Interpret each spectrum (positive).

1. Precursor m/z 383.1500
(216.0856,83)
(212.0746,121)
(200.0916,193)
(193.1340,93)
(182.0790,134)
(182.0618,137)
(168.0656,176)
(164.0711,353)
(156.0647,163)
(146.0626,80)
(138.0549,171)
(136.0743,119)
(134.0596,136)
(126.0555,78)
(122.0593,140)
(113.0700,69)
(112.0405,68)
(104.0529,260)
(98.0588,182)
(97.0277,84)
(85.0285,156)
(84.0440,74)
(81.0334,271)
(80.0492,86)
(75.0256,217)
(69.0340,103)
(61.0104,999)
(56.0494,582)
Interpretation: Ion C14H27N2O8S+, likely [M+H]+ of C14H26N2O8S; structure open. Likely class: Carboxylic acids and derivatives. A better scan would help confirm this. (p = 0.90). RT 591 s.
Peak formulas, by exact mass: 216.0856 = C9H14NO5+ (C5H13NO3S lost); 200.0916 = C9H14NO4+ (C5H13NO4S lost); 193.1340 = C11H17N2O+ (C3H10O7S lost); 168.0656 = C8H10NO3+; 164.0711 = C9H10NO2+; 156.0647 = C7H10NO3+; 146.0626 = C6H12NOS+; 138.0549 = C7H8NO2+; 134.0596 = C8H8NO+; 126.0555 = C6H8NO2+; 122.0593 = C7H8NO+; 113.0700 = C5H9N2O+; 104.0529 = C4H10NS+; 97.0277 = C5H5O2+; 85.0285 = C4H5O2+; 84.0440 = C4H6NO+; 81.0334 = C5H5O+; 80.0492 = C5H6N+; 75.0256 = C3H7S+; 69.0340 = C4H5O+; 61.0104 = C2H5S+; 56.0494 = C3H6N+
Chance of each structure for C14H26N2O8S [M+H]+: CSCCC(NCC(=O)C(O)C(O)C(O)CO)C(=O)NC(C)C(=O)O (in silico) 0.08; CSCCC(NC(=O)C(C)NCC(=O)C(O)C(O)C(O)CO)C(=O)O (in silico) 0.03; not listed 0.89

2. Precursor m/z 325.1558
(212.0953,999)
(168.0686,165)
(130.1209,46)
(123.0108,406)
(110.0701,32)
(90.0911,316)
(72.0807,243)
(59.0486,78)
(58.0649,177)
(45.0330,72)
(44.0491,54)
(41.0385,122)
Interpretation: By mass alone: 90.0911 C4H12NO+, 72.0807 C4H10N+, 59.0486 C3H7O+, 58.0649 C3H8N+, 45.0330 C2H5O+, 44.0491 C2H6N+, 41.0385 C3H5+. Tentative formulas, best first: C11H25N4O5S+ (90% of fragment height). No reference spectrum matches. RT 624 s.

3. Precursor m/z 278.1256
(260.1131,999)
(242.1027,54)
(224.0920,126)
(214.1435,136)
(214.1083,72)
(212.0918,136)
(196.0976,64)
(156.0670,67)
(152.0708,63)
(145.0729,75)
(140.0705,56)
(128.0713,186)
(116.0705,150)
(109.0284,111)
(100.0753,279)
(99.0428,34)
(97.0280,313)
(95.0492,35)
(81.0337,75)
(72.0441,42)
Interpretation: Neutral losses: H2O to 260.1131, 3 H2O to 224.0920, C6H10O5 to 116.0705. Tentative formulas, best first: C11H20NO7+ (80% of fragment height). Top candidate: [M+H]+ of C11H19NO7. Assuming C11H20NO7+: fragments: 260.1131 C11H18NO6+, 242.1027 C11H16NO5+, 224.0920 C11H14NO4+, 212.0918 C10H14NO4+, 152.0708 C8H10NO2+, 140.0705 C7H10NO2+, 128.0713 C6H10NO2+, 116.0705 C5H10NO2+, 109.0284 C6H5O2+, 100.0753 C5H10NO+, 97.0280 C5H5O2+, 81.0337 C5H5O+, 72.0441 C3H6NO+. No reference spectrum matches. RT 563 s.

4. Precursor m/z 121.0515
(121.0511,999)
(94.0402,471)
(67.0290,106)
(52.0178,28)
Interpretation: [M+H]+ of C5H4N4, probably Purine, c1ncc2nc[nH]c2n1. (p = 0.86). RT 607 s.
Peak formulas, by exact mass: 121.0511 = C5H5N4+ (precursor); 94.0402 = C4H4N3+ (HCN lost); 67.0290 = C3H3N2+ (C2H2N2 lost); 52.0178 = C3H2N+ (C2H3N3 lost)
Chance of each structure for C5H4N4 [M+H]+: Purine, c1ncc2nc[nH]c2n1 0.86; not listed 0.14

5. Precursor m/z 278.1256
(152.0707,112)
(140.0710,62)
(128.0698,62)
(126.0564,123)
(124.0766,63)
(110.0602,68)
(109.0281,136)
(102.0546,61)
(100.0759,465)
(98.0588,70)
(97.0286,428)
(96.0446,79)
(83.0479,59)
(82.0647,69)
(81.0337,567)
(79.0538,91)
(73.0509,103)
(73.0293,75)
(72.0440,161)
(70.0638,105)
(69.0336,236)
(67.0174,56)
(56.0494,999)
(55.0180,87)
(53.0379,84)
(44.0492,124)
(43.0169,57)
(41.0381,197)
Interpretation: By mass alone: 140.0710 C7H10NO2+, 110.0602 C6H8NO+, 102.0546 C4H8NO2+, 100.0759 C5H10NO+, 97.0286 C5H5O2+, 96.0446 C5H6NO+, 82.0647 C5H8N+, 81.0337 C5H5O+, 79.0538 C6H7+, 72.0440 C3H6NO+, 69.0336 C4H5O+, 56.0494 C3H6N+, 55.0180 C3H3O+, 53.0379 C4H5+, 44.0492 C2H6N+, 41.0381 C3H5+. Tentative formulas, best first: C11H20NO7+ (82% of fragment height); C12H24NO2S2+ (82% of fragment height). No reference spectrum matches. RT 564 s.

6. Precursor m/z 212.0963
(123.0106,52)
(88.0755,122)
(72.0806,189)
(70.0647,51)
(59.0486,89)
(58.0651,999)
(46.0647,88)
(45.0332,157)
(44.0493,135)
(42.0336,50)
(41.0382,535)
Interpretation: [M]+ of C7H18NO4S, probably C[N+](C)(CCO)CCCS(=O)(=O)[O-]. Likely class: Organic sulfonic acids and derivatives. (p = 0.81). RT 566 s.
Peak formulas, by exact mass: 123.0106 = C3H7O3S+ (C4H11NO lost); 88.0755 = C4H10NO+ (C3H8O3S lost); 72.0806 = C4H10N+ (C3H8O4S lost); 70.0647 = C4H8N+ (C3H10O4S lost); 59.0486 = C3H7O+ (C4H11NO3S lost); 58.0651 = C3H8N+ dimethyliminium; 46.0647 = C2H8N+ (C5H10O4S lost); 45.0332 = C2H5O+ (C5H13NO3S lost); 44.0493 = C2H6N+ (C5H12O4S lost); 42.0336 = C2H4N+ (C5H14O4S lost); 41.0382 = C3H5+ (C4H13NO4S lost)
Chance of each structure for C7H17NO4S [M]+: C[N+](C)(CCO)CCCS(=O)(=O)[O-] 0.81; not listed 0.19

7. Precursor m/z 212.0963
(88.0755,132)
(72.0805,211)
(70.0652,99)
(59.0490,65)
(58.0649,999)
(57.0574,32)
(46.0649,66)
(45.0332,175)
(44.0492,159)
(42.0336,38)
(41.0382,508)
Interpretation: [M]+ of C7H18NO4S, probably C[N+](C)(CCO)CCCS(=O)(=O)[O-]. Likely class: Organic sulfonic acids and derivatives. (p = 0.81). RT 629 s.
Peak formulas, by exact mass: 88.0755 = C4H10NO+ (C3H8O3S lost); 72.0805 = C4H10N+ (C3H8O4S lost); 70.0652 = C4H8N+ (C3H10O4S lost); 59.0490 = C3H7O+ (C4H11NO3S lost); 58.0649 = C3H8N+ dimethyliminium; 46.0649 = C2H8N+ (C5H10O4S lost); 45.0332 = C2H5O+ (C5H13NO3S lost); 44.0492 = C2H6N+ (C5H12O4S lost); 41.0382 = C3H5+ (C4H13NO4S lost)
Chance of each structure for C7H17NO4S [M]+: C[N+](C)(CCO)CCCS(=O)(=O)[O-] 0.81; not listed 0.19

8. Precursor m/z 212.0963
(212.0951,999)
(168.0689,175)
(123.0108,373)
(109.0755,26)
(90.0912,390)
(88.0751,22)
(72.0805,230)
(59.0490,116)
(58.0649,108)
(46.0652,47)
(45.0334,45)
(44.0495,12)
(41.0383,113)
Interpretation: Composition C7H18NO4S+; not identified further. Likely class: Organic sulfonic acids and derivatives. (p = 1.00). RT 565 s.
Peak formulas, by exact mass: 212.0951 = C7H18NO4S+ (precursor); 168.0689 = C5H14NO3S+ (C2H4O lost); 123.0108 = C3H7O3S+ (C4H11NO lost); 90.0912 = C4H12NO+ (C3H6O3S lost); 88.0751 = C4H10NO+ (C3H8O3S lost); 72.0805 = C4H10N+ (C3H8O4S lost); 59.0490 = C3H7O+ (C4H11NO3S lost); 58.0649 = C3H8N+ (C4H10O4S lost); 46.0652 = C2H8N+ (C5H10O4S lost); 45.0334 = C2H5O+ (C5H13NO3S lost); 41.0383 = C3H5+ (C4H13NO4S lost)
Chance of each structure for C7H17NO4S [M+H]+: C[N+](C)(CCO)CCCS(=O)(=O)[O-] 0.30; not listed 0.70

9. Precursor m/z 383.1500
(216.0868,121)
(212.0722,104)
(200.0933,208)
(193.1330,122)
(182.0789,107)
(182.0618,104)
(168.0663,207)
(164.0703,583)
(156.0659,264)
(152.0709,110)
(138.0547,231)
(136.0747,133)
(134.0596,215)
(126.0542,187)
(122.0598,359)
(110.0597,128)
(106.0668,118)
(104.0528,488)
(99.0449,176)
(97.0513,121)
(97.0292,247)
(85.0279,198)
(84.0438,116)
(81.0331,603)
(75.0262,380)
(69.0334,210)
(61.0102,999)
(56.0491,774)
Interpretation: Ion C14H27N2O8S+, likely [M+H]+ of C14H26N2O8S; structure open. Likely class: Carboxylic acids and derivatives. A better scan would help confirm this. (p = 0.90). RT 592 s.
Peak formulas, by exact mass: 216.0868 = C9H14NO5+ (C5H13NO3S lost); 200.0933 = C12H12N2O+•; 193.1330 = C11H17N2O+ (C3H10O7S lost); 164.0703 = C9H10NO2+; 156.0659 = C7H10NO3+; 152.0709 = C8H10NO2+; 138.0547 = C7H8NO2+; 136.0747 = C8H10NO+; 134.0596 = C8H8NO+; 126.0542 = C6H8NO2+; 122.0598 = C7H8NO+; 110.0597 = C6H8NO+; 104.0528 = C4H10NS+; 99.0449 = C5H7O2+; 97.0292 = C5H5O2+; 85.0279 = C4H5O2+; 84.0438 = C4H6NO+; 81.0331 = C5H5O+; 75.0262 = C3H7S+; 69.0334 = C4H5O+; 61.0102 = C2H5S+; 56.0491 = C3H6N+
Chance of each structure for C14H26N2O8S [M+H]+: CSCCC(NCC(=O)C(O)C(O)C(O)CO)C(=O)NC(C)C(=O)O (in silico) 0.08; CSCCC(NC(=O)C(C)NCC(=O)C(O)C(O)C(O)CO)C(=O)O (in silico) 0.03; not listed 0.89

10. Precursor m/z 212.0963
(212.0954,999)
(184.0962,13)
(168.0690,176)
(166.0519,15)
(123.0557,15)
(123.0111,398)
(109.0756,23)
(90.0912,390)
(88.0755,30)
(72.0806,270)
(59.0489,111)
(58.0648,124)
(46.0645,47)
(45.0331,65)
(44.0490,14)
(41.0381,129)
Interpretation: Composition C7H18NO4S+; not identified further. Likely class: Organic sulfonic acids and derivatives. (p = 1.00). RT 568 s.
Peak formulas, by exact mass: 212.0954 = C7H18NO4S+ (precursor); 168.0690 = C5H14NO3S+ (C2H4O lost); 123.0111 = C3H7O3S+ (C4H11NO lost); 90.0912 = C4H12NO+ (C3H6O3S lost); 88.0755 = C4H10NO+ (C3H8O3S lost); 72.0806 = C4H10N+ (C3H8O4S lost); 59.0489 = C3H7O+ (C4H11NO3S lost); 58.0648 = C3H8N+ (C4H10O4S lost); 46.0645 = C2H8N+ (C5H10O4S lost); 45.0331 = C2H5O+ (C5H13NO3S lost); 41.0381 = C3H5+ (C4H13NO4S lost)
Chance of each structure for C7H17NO4S [M+H]+: C[N+](C)(CCO)CCCS(=O)(=O)[O-] 0.30; not listed 0.70

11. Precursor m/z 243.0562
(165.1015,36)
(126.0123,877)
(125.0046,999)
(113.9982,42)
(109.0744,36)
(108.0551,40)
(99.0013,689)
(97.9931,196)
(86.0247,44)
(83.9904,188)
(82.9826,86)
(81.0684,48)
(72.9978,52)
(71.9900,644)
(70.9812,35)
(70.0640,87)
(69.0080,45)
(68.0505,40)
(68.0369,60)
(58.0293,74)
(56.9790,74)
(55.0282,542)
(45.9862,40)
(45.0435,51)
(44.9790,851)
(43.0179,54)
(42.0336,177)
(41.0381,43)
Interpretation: Tentatively CON=C(C(=O)NCC=O)c1csc(N)n1 (C8H10N4O3S, [M+H]+). Likely class: Azoles. (p = 0.67). RT 567 s.
Peak formulas, by exact mass: 126.0123 = C4H4N3S+ (C4H7NO3 lost); 125.0046 = C6H5OS+ (C2H6N4O2 lost); 108.0551 = C5H6N3+ (C3H5NO3S lost); 99.0013 = C3H3N2S+ (C5H8N2O3 lost); 97.9931 = C3H2N2S+•; 83.9904 = C3H2NS+ (C5H9N3O3 lost); 71.9900 = C2H2NS+ (C6H9N3O3 lost); 70.0640 = C4H8N+ (C4H3N3O3S lost); 69.0080 = C2HN2O+ (C6H10N2O2S lost); 58.0293 = C2H4NO+ (C6H7N3O2S lost); 56.9790 = C2HS+ (C6H10N4O3 lost); 55.0282 = C2H3N2+ (C6H8N2O3S lost); 44.9790 = CHS+ (C7H10N4O3 lost); 43.0179 = C2H3O+; 42.0336 = C2H4N+; 41.0381 = C3H5+
Chance of each structure for C8H10N4O3S [M+H]+: CON=C(C(=O)NCC=O)c1csc(N)n1 0.67; not listed 0.33

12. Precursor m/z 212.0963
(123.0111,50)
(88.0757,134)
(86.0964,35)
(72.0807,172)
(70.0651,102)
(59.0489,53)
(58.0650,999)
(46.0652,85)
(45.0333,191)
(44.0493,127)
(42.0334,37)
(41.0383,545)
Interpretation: [M]+ of C7H18NO4S, probably C[N+](C)(CCO)CCCS(=O)(=O)[O-]. Likely class: Organic sulfonic acids and derivatives. (p = 0.81). RT 596 s.
Peak formulas, by exact mass: 123.0111 = C3H7O3S+ (C4H11NO lost); 88.0757 = C4H10NO+ (C3H8O3S lost); 72.0807 = C4H10N+ (C3H8O4S lost); 70.0651 = C4H8N+ (C3H10O4S lost); 59.0489 = C3H7O+ (C4H11NO3S lost); 58.0650 = C3H8N+ dimethyliminium; 46.0652 = C2H8N+ (C5H10O4S lost); 45.0333 = C2H5O+ (C5H13NO3S lost); 44.0493 = C2H6N+ (C5H12O4S lost); 41.0383 = C3H5+ (C4H13NO4S lost)
Chance of each structure for C7H17NO4S [M]+: C[N+](C)(CCO)CCCS(=O)(=O)[O-] 0.81; not listed 0.19

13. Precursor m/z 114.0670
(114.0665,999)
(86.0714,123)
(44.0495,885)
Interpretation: [M+H]+ of C4H7N3O, probably Creatinine, CN1CC(=O)NC1=N. (p = 0.70). RT 605 s.
Peak formulas, by exact mass: 114.0665 = C4H8N3O+ (precursor); 86.0714 = C3H8N3+ (CO lost); 44.0495 = C2H6N+ (C2H2N2O lost)
Chance of each structure for C4H7N3O [M+H]+: Creatinine, CN1CC(=O)NC1=N 0.70; not listed 0.30

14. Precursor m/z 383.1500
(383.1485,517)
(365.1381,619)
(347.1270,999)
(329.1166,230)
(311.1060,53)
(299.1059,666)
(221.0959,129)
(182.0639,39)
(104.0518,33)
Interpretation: Ion formula probably C14H27N2O8S+. (p = 0.64). RT 591 s.
Peak formulas, by exact mass: 383.1485 = C14H27N2O8S+ (precursor); 365.1381 = C14H25N2O7S+ (H2O lost); 347.1270 = C14H23N2O6S+ (2 H2O lost); 329.1166 = C14H21N2O5S+ (3 H2O lost); 311.1060 = C14H19N2O4S+ (H8O4 lost); 299.1059 = C13H19N2O4S+ (CH8O4 lost); 221.0959 = C8H17N2O3S+ (C6H10O5 lost)
Chance of each structure for C14H26N2O8S [M+H]+: CSCCC(NCC(=O)C(O)C(O)C(O)CO)C(=O)NC(C)C(=O)O (in silico) 0.11; not listed 0.89

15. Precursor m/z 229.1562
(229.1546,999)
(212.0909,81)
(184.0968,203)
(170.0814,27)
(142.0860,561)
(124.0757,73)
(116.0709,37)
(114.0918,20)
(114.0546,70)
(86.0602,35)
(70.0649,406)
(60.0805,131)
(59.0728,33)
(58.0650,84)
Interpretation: [M]+ of C11H21N2O3, probably Tmap, CC(C(=O)N1CCCC1C(=O)[O-])[N+](C)(C)C. Likely class: Carboxylic acids and derivatives. (p = 0.77). RT 630 s.
Peak formulas, by exact mass: 229.1546 = C11H21N2O3+ (precursor); 184.0968 = C9H14NO3+ (C2H7N lost); 170.0814 = C8H12NO3+ (C3H9N lost); 142.0860 = C7H12NO2+ (C4H9NO lost); 124.0757 = C7H10NO+ (C4H11NO2 lost); 116.0709 = C5H10NO2+ (C6H11NO lost); 114.0546 = C5H8NO2+ (C6H13NO lost); 86.0602 = C4H8NO+ (C7H13NO2 lost); 70.0649 = C4H8N+ pyrrolinium (proline/pyrrolidine immonium); 60.0805 = C3H10N+ protonated trimethylamine; 58.0650 = C3H8N+ (C8H13NO3 lost)
Chance of each structure for C11H20N2O3 [M]+: Tmap, CC(C(=O)N1CCCC1C(=O)[O-])[N+](C)(C)C 0.77; not listed 0.23

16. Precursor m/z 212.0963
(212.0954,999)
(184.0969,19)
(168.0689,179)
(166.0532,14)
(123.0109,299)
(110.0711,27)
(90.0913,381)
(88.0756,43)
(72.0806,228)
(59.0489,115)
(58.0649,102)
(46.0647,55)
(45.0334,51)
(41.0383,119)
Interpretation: Composition C7H18NO4S+; not identified further. Likely class: Organic sulfonic acids and derivatives. (p = 1.00). RT 599 s.
Peak formulas, by exact mass: 212.0954 = C7H18NO4S+ (precursor); 168.0689 = C5H14NO3S+ (C2H4O lost); 123.0109 = C3H7O3S+ (C4H11NO lost); 90.0913 = C4H12NO+ (C3H6O3S lost); 88.0756 = C4H10NO+ (C3H8O3S lost); 72.0806 = C4H10N+ (C3H8O4S lost); 59.0489 = C3H7O+ (C4H11NO3S lost); 58.0649 = C3H8N+ (C4H10O4S lost); 46.0647 = C2H8N+ (C5H10O4S lost); 45.0334 = C2H5O+ (C5H13NO3S lost); 41.0383 = C3H5+ (C4H13NO4S lost)
Chance of each structure for C7H17NO4S [M+H]+: C[N+](C)(CCO)CCCS(=O)(=O)[O-] 0.30; not listed 0.70

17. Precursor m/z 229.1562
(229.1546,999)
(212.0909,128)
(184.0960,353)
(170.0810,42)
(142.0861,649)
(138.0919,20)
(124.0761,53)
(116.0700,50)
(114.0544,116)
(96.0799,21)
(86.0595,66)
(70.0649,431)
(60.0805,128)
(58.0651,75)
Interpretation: [M]+ of C11H21N2O3, probably Tmap, CC(C(=O)N1CCCC1C(=O)[O-])[N+](C)(C)C. Likely class: Carboxylic acids and derivatives. (p = 0.77). RT 625 s.
Peak formulas, by exact mass: 229.1546 = C11H21N2O3+ (precursor); 184.0960 = C9H14NO3+ (C2H7N lost); 170.0810 = C8H12NO3+ (C3H9N lost); 142.0861 = C7H12NO2+ (C4H9NO lost); 124.0761 = C7H10NO+ (C4H11NO2 lost); 116.0700 = C5H10NO2+ (C6H11NO lost); 114.0544 = C5H8NO2+ (C6H13NO lost); 86.0595 = C4H8NO+ (C7H13NO2 lost); 70.0649 = C4H8N+ pyrrolinium (proline/pyrrolidine immonium); 60.0805 = C3H10N+ protonated trimethylamine; 58.0651 = C3H8N+ (C8H13NO3 lost)
Chance of each structure for C11H20N2O3 [M]+: Tmap, CC(C(=O)N1CCCC1C(=O)[O-])[N+](C)(C)C 0.77; not listed 0.23

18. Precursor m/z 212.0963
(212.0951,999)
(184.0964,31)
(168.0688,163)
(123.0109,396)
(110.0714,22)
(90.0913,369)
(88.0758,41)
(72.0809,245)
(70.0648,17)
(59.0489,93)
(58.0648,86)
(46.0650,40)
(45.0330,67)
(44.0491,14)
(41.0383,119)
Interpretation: Composition C7H18NO4S+; not identified further. Likely class: Organic sulfonic acids and derivatives. (p = 1.00). RT 595 s.
Peak formulas, by exact mass: 212.0951 = C7H18NO4S+ (precursor); 168.0688 = C5H14NO3S+ (C2H4O lost); 123.0109 = C3H7O3S+ (C4H11NO lost); 90.0913 = C4H12NO+ (C3H6O3S lost); 88.0758 = C4H10NO+ (C3H8O3S lost); 72.0809 = C4H10N+ (C3H8O4S lost); 70.0648 = C4H8N+ (C3H10O4S lost); 59.0489 = C3H7O+ (C4H11NO3S lost); 58.0648 = C3H8N+ (C4H10O4S lost); 46.0650 = C2H8N+ (C5H10O4S lost); 45.0330 = C2H5O+ (C5H13NO3S lost); 41.0383 = C3H5+ (C4H13NO4S lost)
Chance of each structure for C7H17NO4S [M+H]+: C[N+](C)(CCO)CCCS(=O)(=O)[O-] 0.30; not listed 0.70

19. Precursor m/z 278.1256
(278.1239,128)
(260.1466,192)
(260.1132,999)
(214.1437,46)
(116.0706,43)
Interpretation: Neutral losses: H2O to 260.1132. Tentative formulas, best first: C11H20NO7+ (83% of fragment height). Top candidate: [M+H]+ of C11H19NO7. Assuming C11H20NO7+: peaks explained: 260.1132 C11H18NO6+, 116.0706 C5H10NO2+. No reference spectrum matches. RT 563 s.

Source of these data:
Sample origin: Mus musculus
Instrument: Agilent 6545 series quadrupole
Sample metadata: strain: C57BL/6; mouse group: C; material: feces; time: day 6
Project: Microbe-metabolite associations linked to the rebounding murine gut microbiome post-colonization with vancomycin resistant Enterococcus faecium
